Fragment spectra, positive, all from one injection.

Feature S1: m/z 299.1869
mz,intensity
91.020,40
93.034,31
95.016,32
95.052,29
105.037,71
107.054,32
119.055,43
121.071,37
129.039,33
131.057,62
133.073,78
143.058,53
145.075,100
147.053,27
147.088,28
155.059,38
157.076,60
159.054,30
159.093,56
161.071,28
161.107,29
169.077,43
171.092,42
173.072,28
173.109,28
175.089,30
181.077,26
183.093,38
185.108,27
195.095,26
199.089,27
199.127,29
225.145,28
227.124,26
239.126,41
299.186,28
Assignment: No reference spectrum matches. Formula: undetermined. Low-mass fragments fit 171.092 C11H11N2+, 161.107 C10H13N2+, 157.076 C10H9N2+. Elutes at 3.5 min.

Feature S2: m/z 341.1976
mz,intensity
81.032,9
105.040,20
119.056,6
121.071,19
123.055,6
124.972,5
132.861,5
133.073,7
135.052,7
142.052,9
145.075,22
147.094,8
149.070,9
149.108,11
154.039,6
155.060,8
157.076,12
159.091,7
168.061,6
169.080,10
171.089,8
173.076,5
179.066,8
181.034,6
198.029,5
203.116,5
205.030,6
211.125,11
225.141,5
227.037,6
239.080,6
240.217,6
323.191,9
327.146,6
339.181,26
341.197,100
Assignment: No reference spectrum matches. Formula: undetermined. Low-mass fragments fit 159.091 C10H11N2+, 157.076 C10H9N2+, 149.108 C9H13N2+. Commonly read as 159.091 (tryptophan immonium), though other structures fit. Elutes at 3.6 min.

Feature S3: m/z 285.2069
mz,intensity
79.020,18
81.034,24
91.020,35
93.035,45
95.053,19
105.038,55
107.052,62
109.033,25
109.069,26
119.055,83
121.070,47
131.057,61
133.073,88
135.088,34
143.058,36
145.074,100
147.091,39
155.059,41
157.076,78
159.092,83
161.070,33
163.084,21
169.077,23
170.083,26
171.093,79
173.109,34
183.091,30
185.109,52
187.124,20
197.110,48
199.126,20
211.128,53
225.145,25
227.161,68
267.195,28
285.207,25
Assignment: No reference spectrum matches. Formula: undetermined. Mass differences fit H2O to 267.195. Low-mass fragments fit 159.092 C10H11N2+, 157.076 C10H9N2+, 81.034 C5H5O+. Commonly read as 159.092 (tryptophan immonium), though other structures fit. Elutes at 3.6 min.

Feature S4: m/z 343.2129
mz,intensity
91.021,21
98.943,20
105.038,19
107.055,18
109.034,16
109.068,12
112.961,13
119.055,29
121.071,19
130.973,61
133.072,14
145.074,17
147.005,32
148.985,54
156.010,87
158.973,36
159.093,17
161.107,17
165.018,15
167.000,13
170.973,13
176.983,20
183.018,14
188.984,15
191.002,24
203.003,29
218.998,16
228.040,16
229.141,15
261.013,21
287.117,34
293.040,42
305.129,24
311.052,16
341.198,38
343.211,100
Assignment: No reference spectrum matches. Formula: undetermined. Low-mass fragments fit 161.107 C10H13N2+. Elutes at 3.6 min.

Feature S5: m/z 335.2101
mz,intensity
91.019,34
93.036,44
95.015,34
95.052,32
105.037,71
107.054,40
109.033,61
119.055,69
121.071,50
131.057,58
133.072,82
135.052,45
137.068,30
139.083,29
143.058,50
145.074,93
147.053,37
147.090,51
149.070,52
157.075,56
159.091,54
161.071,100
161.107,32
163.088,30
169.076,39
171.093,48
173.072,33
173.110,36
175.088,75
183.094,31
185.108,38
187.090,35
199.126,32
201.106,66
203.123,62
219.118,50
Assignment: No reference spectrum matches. Formula: undetermined. Low-mass fragments fit 161.107 C10H13N2+, 159.091 C10H11N2+. Commonly read as 159.091 (tryptophan immonium), though other structures fit. Elutes at 3.7 min.

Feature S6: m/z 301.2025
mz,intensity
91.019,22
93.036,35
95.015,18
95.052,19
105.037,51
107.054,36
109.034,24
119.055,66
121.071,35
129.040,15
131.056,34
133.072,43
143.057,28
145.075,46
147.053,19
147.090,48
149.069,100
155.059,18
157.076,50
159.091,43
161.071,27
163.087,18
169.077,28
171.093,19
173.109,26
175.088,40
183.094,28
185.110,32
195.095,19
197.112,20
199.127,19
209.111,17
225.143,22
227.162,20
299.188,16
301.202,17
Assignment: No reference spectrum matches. Formula: undetermined. Low-mass fragments fit 157.076 C10H9N2+. Elutes at 3.7 min.

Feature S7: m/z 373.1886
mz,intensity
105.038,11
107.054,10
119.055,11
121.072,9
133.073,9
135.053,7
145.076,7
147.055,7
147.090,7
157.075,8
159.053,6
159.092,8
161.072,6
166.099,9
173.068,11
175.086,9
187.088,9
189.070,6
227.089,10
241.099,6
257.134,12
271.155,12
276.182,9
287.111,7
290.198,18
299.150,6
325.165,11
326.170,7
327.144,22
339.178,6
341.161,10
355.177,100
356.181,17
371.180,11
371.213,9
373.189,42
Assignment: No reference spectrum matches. Formula: undetermined. Mass differences fit H2O to 355.177. Low-mass fragments fit 145.076 C9H9N2+. Elutes at 3.7 min.

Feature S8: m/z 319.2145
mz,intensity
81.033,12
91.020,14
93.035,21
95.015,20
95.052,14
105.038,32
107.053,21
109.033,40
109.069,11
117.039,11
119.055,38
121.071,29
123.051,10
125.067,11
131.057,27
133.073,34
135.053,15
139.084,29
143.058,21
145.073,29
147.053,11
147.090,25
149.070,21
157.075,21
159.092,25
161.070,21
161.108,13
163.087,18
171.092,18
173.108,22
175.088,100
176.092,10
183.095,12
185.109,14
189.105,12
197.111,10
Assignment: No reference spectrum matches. Formula: undetermined. Low-mass fragments fit 173.108 C11H13N2+, 161.108 C10H13N2+, 159.092 C10H11N2+. Commonly read as 159.092 (tryptophan immonium), though other structures fit. Elutes at 3.8 min.

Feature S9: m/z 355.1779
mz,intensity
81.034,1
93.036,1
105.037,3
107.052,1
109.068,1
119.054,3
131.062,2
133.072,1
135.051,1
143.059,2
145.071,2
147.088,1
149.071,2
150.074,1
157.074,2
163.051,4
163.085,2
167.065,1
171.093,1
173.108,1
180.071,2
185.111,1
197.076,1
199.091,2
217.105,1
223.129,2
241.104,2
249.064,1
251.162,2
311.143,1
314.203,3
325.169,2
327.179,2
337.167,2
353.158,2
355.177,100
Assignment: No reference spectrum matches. Formula: undetermined. Mass differences fit H2O to 337.167. Low-mass fragments fit 173.108 C11H13N2+, 81.034 C5H5O+. Elutes at 3.8 min.

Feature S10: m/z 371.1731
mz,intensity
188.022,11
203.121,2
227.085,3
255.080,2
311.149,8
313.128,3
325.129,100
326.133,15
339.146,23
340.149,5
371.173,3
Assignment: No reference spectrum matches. Formula candidates: C19H23N4O4+ 0.47. Mass differences fit CH4O to 339.146. Elutes at 3.8 min.

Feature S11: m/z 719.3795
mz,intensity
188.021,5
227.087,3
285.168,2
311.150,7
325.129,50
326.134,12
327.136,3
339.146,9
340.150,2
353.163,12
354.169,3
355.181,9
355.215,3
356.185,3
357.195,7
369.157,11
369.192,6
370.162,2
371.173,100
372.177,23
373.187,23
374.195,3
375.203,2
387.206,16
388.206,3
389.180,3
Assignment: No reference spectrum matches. Formula candidates: C34H59N2O12S+ 0.20. Elutes at 3.8 min.

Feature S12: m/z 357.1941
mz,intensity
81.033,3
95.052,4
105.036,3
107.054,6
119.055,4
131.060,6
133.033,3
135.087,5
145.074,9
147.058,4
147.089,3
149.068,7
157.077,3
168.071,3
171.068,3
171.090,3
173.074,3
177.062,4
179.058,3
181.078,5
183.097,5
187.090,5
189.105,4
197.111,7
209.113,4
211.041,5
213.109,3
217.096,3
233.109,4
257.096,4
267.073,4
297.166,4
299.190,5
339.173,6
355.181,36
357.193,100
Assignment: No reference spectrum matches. Formula: undetermined. Low-mass fragments fit 131.060 C8H7N2+, 81.033 C5H5O+. Elutes at 3.9 min.

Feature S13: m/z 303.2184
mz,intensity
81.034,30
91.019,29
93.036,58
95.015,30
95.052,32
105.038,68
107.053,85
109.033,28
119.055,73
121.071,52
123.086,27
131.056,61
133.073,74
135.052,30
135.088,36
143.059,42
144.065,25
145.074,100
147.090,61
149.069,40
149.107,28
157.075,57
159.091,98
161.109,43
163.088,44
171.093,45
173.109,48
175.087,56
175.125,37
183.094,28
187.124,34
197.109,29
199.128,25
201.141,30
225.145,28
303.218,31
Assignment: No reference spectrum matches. Formula: undetermined. Low-mass fragments fit 159.091 C10H11N2+, 149.107 C9H13N2+. Commonly read as 159.091 (tryptophan immonium), though other structures fit. Elutes at 3.9 min.

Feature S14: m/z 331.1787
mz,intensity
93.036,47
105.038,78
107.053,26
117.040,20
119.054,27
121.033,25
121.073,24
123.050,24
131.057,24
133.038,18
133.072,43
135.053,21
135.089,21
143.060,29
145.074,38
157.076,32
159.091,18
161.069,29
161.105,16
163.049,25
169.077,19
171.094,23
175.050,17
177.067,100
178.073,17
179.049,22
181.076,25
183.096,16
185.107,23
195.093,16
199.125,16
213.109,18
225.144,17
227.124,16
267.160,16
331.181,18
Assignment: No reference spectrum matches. Formula: undetermined. Low-mass fragments fit 159.091 C10H11N2+, 157.076 C10H9N2+, 143.060 C9H7N2+. Commonly read as 159.091 (tryptophan immonium), though other structures fit. Elutes at 3.9 min.

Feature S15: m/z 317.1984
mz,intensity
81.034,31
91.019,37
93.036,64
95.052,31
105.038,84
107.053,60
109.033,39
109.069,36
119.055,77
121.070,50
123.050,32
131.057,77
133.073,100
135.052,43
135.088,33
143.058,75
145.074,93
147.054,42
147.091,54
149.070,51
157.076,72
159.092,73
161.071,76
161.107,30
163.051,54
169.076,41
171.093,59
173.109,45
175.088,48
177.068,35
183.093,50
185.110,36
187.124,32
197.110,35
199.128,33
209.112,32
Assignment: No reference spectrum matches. Formula: undetermined. Low-mass fragments fit 159.092 C10H11N2+, 157.076 C10H9N2+, 81.034 C5H5O+. Commonly read as 159.092 (tryptophan immonium), though other structures fit. Elutes at 3.9 min.

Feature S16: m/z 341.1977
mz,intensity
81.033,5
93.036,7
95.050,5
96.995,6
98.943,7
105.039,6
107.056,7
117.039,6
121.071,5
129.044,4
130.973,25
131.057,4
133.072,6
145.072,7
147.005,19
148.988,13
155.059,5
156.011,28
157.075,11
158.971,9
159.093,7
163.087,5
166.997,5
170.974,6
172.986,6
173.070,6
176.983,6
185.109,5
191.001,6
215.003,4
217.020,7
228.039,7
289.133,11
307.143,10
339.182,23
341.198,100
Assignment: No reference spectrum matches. Formula: undetermined. Elutes at 4.0 min.

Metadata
Source: Sarcophyton glaucum
Mass spectrometer: maXis
Run details: method: C18 reverse phase, ESI positive, maXis; material: soft coral tissue, dried; latitude and longitude as deposited: 7.08 N, 134.26 E; extract: dichloromethane-methanol (1:1); genotype: clade D
Dataset: Sarcophyton coral samples from Palau
Tags: coral
